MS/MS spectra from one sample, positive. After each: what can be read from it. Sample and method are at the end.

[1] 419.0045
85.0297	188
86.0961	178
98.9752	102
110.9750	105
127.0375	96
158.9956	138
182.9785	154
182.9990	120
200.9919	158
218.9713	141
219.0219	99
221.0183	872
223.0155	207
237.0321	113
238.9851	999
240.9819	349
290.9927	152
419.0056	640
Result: By mass alone: 86.0961 C5H12N+, 85.0297 C4H5O2+. Commonly read as 86.0961 (leucine or isoleucine immonium), though other structures fit. RT 3.0 min.

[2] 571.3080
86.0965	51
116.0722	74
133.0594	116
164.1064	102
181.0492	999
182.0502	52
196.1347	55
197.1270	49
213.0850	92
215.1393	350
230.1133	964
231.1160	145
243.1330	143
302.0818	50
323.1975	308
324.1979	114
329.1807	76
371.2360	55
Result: By mass alone: 116.0722 C5H10NO2+, 86.0965 C5H12N+. RT 2.7 min.

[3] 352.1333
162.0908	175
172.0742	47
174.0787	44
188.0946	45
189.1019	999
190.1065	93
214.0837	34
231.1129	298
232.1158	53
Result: Tentative formulas, best first: C16H22N3O4S+, score 0.36. RT 2.6 min.

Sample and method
Species: Homo sapiens
Instrument: maXis
Preparation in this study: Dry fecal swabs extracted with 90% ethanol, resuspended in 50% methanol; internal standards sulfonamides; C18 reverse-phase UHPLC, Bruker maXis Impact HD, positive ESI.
Material: feces (swab extract)
Extract: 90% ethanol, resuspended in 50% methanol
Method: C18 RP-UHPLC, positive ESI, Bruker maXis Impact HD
Data set: feeding study
